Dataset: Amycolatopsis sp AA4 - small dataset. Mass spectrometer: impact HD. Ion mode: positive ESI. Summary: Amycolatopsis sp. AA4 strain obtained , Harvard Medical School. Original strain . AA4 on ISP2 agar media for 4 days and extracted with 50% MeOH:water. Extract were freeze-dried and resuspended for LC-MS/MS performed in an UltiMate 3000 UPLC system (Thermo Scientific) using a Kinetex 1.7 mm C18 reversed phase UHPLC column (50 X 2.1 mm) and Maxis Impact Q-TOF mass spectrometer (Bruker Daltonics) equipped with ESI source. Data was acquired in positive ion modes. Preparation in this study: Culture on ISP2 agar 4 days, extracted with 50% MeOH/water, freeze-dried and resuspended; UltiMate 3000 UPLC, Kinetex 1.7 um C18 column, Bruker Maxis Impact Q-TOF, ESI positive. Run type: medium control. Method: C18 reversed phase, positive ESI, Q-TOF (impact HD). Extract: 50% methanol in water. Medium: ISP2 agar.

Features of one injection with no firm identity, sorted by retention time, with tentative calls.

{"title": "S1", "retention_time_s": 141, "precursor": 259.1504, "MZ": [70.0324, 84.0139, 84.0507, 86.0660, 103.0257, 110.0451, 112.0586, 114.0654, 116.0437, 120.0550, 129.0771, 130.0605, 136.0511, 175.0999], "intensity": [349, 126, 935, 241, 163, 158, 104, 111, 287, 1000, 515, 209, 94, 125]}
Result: Low-mass fragments fit 120.0550 C6H6N3+, 114.0654 C4H8N3O+.

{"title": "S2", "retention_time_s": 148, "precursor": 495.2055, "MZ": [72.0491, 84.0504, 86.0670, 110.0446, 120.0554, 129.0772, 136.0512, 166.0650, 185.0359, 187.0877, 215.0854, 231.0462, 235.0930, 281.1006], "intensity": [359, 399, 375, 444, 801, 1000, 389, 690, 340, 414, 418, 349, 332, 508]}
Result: Low-mass fragments fit 120.0554 C6H6N3+.

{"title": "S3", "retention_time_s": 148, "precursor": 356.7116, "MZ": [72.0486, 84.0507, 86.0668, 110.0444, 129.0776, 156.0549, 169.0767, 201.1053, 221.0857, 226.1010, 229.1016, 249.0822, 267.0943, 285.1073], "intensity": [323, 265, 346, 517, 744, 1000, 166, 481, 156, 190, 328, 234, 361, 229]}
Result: Low-mass fragments fit 156.0549 C9H6N3+.

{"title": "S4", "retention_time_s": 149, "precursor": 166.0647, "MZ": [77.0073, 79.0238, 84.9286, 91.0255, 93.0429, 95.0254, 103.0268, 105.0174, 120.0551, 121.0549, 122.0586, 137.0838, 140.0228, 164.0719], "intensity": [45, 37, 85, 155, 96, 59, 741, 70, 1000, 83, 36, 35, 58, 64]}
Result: No confident match or formula.

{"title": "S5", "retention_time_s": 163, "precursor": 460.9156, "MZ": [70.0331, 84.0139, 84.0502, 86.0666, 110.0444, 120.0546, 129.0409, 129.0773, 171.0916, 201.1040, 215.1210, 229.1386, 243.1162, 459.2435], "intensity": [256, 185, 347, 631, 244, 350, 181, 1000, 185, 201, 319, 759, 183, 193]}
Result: Low-mass fragments fit 171.0916 C11H11N2+.

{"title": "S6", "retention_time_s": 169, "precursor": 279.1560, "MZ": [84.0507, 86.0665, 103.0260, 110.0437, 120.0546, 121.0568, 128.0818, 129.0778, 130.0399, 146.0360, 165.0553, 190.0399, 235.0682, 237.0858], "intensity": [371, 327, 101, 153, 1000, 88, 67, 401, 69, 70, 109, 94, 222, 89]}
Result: Low-mass fragments fit 130.0399 C7H4N3+, 128.0818 C5H10N3O+.

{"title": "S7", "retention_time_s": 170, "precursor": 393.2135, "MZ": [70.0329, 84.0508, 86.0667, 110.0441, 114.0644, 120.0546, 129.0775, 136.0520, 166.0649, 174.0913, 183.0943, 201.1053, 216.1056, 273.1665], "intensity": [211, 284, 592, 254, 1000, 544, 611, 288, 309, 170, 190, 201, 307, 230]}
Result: Unknown.

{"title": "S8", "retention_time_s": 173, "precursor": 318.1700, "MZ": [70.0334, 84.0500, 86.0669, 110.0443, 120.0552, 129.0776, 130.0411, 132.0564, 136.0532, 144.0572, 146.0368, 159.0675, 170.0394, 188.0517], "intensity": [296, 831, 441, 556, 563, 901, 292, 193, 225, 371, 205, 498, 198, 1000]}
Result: Low-mass fragments fit 120.0552 C6H6N3+.

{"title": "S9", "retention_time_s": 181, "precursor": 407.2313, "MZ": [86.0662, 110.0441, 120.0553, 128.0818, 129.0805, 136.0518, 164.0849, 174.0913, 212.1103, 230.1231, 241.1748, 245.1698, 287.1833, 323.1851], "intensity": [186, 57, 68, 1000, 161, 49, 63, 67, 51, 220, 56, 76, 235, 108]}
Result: Low-mass fragments fit 128.0818 C5H10N3O+, 120.0553 C6H6N3+.

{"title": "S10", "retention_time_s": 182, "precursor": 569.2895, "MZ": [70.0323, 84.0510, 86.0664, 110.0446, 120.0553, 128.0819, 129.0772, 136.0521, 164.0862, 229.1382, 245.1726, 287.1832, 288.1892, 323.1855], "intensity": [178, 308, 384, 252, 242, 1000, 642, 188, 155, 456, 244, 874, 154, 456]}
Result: Low-mass fragments fit 120.0553 C6H6N3+.

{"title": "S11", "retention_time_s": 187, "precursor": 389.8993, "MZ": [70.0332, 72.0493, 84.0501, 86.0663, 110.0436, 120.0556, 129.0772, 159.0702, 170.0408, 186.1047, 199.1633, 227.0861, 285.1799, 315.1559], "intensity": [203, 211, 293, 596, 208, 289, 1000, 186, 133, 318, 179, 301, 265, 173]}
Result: Low-mass fragments fit 120.0556 C6H6N3+.

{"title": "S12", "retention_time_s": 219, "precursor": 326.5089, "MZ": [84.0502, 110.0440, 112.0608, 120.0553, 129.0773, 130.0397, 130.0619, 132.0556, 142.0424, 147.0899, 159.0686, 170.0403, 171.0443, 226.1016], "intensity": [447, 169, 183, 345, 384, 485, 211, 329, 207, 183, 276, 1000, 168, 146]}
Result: Low-mass fragments fit 120.0553 C6H6N3+.

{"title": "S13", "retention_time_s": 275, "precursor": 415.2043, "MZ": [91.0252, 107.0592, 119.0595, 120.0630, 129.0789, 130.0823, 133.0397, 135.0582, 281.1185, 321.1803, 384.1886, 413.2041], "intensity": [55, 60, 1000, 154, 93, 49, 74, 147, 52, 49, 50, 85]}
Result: Formula candidates: C23H31N2O3S+ (60% of fragment height). Low-mass fragments fit 119.0595 C7H7N2+.

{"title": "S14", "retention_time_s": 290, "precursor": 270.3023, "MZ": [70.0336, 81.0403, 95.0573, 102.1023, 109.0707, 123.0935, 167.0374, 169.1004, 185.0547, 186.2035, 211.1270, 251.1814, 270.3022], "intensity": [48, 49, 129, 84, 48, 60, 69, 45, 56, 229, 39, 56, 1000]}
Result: No annotation.
